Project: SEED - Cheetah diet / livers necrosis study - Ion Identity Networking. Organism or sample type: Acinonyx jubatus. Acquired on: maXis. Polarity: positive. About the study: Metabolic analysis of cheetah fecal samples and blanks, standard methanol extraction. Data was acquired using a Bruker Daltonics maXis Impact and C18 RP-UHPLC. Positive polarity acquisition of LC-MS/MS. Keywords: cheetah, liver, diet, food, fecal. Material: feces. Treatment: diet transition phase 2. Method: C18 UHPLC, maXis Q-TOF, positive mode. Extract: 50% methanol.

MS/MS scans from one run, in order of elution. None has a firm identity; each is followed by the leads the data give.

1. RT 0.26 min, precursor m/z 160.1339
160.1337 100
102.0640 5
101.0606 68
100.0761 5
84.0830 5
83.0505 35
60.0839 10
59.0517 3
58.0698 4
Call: Ion formula probably C8H18NO2+. This scan alone may not settle the call. (p = 0.82).
Peak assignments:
83.0505 C5H7O+ loss of C3H11NO
100.0761 C5H10NO+ loss of C3H8O
101.0606 C5H9O2+ loss of C3H9N
160.1337 C8H18NO2+ precursor

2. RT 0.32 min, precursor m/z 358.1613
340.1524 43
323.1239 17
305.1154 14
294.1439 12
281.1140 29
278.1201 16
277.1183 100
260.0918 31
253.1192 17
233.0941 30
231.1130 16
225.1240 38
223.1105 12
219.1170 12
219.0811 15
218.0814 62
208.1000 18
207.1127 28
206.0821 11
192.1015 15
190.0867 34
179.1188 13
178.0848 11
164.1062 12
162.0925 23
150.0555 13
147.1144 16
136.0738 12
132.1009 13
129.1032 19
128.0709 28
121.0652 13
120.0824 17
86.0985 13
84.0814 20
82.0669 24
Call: C15H24N3O7+; most likely C15H23N3O7 as [M+H]+. No structure assigned. (p = 0.73).
Peak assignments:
84.0814 C5H10N+
121.0652 C8H9O+
128.0709 C6H10NO2+
129.1032 C6H13N2O+
147.1144 C6H15N2O2+
150.0555 C8H8NO2+
162.0925 C10H12NO+
179.1188 C10H15N2O+
190.0867 C11H12NO2+
206.0821 C11H12NO3+
208.1000 C14H12N2+•
218.0814 C12H12NO3+
223.1105 C14H13N3+•
225.1240 C11H17N2O3+
231.1130 C13H15N2O2+
233.0941 C12H13N2O3+
253.1192 C12H17N2O4+
260.0918 C14H14NO4+ loss of CH10N2O3
277.1183 C14H17N2O4+ loss of CH7NO3
281.1140 C13H17N2O5+ loss of C2H7NO2
305.1154 C15H17N2O5+ loss of 2 H2O + NH3
323.1239 C15H19N2O6+ loss of H2O + NH3
340.1524 C15H22N3O6+ loss of H2O

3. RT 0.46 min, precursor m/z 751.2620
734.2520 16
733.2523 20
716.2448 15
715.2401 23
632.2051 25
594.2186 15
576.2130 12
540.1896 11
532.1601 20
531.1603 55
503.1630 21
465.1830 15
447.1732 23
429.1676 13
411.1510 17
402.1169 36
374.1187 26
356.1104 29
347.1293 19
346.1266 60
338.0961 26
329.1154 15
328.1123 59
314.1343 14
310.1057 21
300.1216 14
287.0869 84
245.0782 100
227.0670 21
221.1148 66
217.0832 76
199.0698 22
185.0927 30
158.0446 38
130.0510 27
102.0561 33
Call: Mass differences fit H2O to 733.2523. By mass alone: 130.0510 C5H8NO3+, 102.0561 C4H8NO2+.

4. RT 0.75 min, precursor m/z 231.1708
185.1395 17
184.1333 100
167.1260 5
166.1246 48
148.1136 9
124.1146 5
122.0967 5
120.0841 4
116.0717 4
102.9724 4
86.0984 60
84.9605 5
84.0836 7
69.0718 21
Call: Composition C11H23N2O3+; not identified further. This scan alone may not settle the call. Some main peaks are unassigned, so the spectrum may be mixed.

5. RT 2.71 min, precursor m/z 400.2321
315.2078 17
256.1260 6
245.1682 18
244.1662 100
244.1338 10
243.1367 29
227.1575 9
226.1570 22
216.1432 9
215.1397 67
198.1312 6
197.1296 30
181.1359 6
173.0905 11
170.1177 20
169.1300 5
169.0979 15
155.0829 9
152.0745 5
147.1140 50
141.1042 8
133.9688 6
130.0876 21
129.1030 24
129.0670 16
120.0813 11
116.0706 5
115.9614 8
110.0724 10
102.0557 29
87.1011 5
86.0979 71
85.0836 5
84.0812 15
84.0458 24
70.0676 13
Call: By mass alone: 169.0979 C8H13N2O2+, 130.0876 C6H12NO2+, 129.1030 C6H13N2O+, 120.0813 C8H10N+, 116.0706 C5H10NO2+, 102.0557 C4H8NO2+, 84.0812 C5H10N+.

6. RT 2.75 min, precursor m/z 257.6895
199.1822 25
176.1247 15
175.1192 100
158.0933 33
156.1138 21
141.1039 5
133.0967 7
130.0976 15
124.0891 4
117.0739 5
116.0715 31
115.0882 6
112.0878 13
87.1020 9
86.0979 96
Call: Unassigned.

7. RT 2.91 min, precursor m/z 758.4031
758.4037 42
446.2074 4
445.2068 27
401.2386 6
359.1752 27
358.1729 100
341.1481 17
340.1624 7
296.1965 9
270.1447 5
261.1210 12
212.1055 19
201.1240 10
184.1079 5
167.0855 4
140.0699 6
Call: Ion formula probably C32H56N9O12+. (p = 0.67).
Peak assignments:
167.0855 C13H11+
201.1240 C9H17N2O3+
212.1055 C11H16O4+•
296.1965 C11H22N9O+
758.4037 C32H56N9O12+ precursor

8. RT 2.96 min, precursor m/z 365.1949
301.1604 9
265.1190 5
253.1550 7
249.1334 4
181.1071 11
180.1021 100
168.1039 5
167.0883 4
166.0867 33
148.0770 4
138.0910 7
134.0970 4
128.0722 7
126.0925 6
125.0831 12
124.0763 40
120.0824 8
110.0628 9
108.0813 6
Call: By mass alone: 126.0925 C7H12NO+, 124.0763 C7H10NO+, 108.0813 C7H10N+.

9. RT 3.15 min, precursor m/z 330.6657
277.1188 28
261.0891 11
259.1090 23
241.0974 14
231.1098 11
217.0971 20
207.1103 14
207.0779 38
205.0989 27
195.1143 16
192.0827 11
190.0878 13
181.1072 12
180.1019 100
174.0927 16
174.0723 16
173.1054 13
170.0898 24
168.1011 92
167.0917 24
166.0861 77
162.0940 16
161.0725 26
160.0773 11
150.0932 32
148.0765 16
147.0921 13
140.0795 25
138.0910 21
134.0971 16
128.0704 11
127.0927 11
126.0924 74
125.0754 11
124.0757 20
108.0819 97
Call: By mass alone: 126.0924 C7H12NO+, 108.0819 C7H10N+.

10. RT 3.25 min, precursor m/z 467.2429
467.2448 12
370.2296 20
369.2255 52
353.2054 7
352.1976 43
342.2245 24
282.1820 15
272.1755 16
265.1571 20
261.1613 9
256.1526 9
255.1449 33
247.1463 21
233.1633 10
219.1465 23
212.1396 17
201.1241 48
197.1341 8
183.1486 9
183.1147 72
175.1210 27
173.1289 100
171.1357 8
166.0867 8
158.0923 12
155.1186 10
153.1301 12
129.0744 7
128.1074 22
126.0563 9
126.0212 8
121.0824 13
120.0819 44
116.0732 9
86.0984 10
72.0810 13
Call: C20H39N2O8S+; most likely C20H38N2O8S as [M+H]+. No structure assigned. This scan alone may not settle the call. (p = 0.83).
Peak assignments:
72.0810 C4H10N+
120.0819 C8H10N+
126.0563 C6H8NO2+
128.1074 C7H14NO+
129.0744 C7H13S+
155.1186 C8H15N2O+
166.0867 C9H12NO2+
173.1289 C8H17N2O2+
197.1341 C15H17+
201.1241 C9H17N2O3+
247.1463 C14H19N2O2+
255.1449 C10H23O7+
352.1976 C15H30NO8+
369.2255 C15H33N2O8+ loss of C5H6S
467.2448 C20H39N2O8S+ precursor
Candidates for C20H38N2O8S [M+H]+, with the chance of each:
C[N+](C)(C)CC(CC(=O)[O-])OC(=O)CCCCCCCCCC(=O)NCCS(=O)(=O)O (in silico) 19%
other 81%

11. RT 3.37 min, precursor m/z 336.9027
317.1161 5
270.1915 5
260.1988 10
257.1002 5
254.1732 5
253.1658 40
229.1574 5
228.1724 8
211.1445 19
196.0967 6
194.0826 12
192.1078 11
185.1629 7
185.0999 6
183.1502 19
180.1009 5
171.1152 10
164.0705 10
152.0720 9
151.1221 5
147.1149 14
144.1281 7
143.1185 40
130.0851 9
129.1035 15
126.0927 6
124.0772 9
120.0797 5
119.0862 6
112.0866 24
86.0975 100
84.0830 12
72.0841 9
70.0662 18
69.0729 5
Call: By mass alone: 129.1035 C6H13N2O+, 126.0927 C7H12NO+, 119.0862 C9H11+, 86.0975 C5H12N+, 70.0662 C4H8N+.

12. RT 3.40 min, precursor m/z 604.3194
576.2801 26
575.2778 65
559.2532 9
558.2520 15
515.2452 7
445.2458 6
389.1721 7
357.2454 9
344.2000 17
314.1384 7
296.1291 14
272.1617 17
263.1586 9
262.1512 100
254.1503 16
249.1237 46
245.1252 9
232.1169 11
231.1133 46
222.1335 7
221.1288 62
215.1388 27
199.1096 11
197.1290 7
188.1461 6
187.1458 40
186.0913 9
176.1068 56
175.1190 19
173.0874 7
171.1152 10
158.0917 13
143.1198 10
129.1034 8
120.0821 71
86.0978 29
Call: By mass alone: 129.1034 C6H13N2O+, 120.0821 C8H10N+.

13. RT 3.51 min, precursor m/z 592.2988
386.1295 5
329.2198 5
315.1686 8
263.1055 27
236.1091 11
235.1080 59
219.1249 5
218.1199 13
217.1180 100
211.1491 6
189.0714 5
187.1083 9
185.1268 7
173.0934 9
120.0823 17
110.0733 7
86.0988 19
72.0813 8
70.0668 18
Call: C28H42N5O9+; most likely C28H41N5O9 as [M+H]+. No structure assigned. (p = 0.80).
Peak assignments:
72.0813 C4H10N+
120.0823 C8H10N+
173.0934 C7H13N2O3+
187.1083 C8H15N2O3+
189.0714 C15H9+
211.1491 C16H19+
235.1080 C12H15N2O3+
263.1055 C16H13N3O+•
315.1686 C13H23N4O5+
329.2198 C15H29N4O4+
Candidates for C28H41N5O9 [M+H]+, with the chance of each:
CC(C)CC(NC(=O)C(Cc1ccccc1)NC(=O)C(N)CC(=O)O)C(=O)N1CCCC1C(=O)NC(C(=O)O)C(C)O (in silico) 7%
CCC(C)C(NC(=O)C(Cc1ccccc1)NC(=O)C(N)CC(=O)O)C(=O)N1CCCC1C(=O)NC(C(=O)O)C(C)O (in silico) 6%
other 87%

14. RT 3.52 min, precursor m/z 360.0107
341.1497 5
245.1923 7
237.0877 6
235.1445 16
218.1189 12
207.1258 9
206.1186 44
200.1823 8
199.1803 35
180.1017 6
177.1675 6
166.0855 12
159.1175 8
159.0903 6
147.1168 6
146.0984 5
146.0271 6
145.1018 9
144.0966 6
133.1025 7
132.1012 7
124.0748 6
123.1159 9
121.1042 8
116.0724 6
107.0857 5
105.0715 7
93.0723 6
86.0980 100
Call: By mass alone: 159.1175 C12H15+, 147.1168 C11H15+, 145.1018 C11H13+, 133.1025 C10H13+, 107.0857 C8H11+.

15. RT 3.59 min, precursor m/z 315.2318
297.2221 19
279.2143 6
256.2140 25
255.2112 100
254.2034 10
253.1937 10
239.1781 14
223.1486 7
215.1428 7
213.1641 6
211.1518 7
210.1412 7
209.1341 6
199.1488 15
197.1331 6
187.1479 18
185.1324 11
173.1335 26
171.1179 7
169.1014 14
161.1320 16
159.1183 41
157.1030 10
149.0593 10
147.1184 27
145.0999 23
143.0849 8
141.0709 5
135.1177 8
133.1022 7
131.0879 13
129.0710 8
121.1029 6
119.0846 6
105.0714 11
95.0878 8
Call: Mass differences fit H2O to 297.2221, C2H4O2 to 255.2112. Tentative formulas, best first: C21H31O2+, score 0.89. Top candidate: [M+H]+ of C21H30O2. If C21H31O2+: assigned ions: 297.2221 C21H29O+, 255.2112 C19H27+, 213.1641 C16H21+, 199.1488 C15H19+, 197.1331 C15H17+, 185.1324 C14H17+, 173.1335 C13H17+, 171.1179 C13H15+, 169.1014 C13H13+, 159.1183 C12H15+, 147.1184 C11H15+, 141.0709 C11H9+, 135.1177 C10H15+, 133.1022 C10H13+, 129.0710 C10H9+.

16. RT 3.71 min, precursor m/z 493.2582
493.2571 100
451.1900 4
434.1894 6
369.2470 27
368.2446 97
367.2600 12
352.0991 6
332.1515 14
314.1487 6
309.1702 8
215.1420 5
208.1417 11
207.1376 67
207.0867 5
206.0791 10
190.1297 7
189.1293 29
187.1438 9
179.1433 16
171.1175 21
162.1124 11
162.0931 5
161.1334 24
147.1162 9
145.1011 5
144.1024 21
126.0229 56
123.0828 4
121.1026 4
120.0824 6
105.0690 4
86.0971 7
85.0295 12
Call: By mass alone: 171.1175 C13H15+, 161.1334 C12H17+, 145.1011 C11H13+, 86.0971 C5H12N+, 85.0295 C4H5O2+.
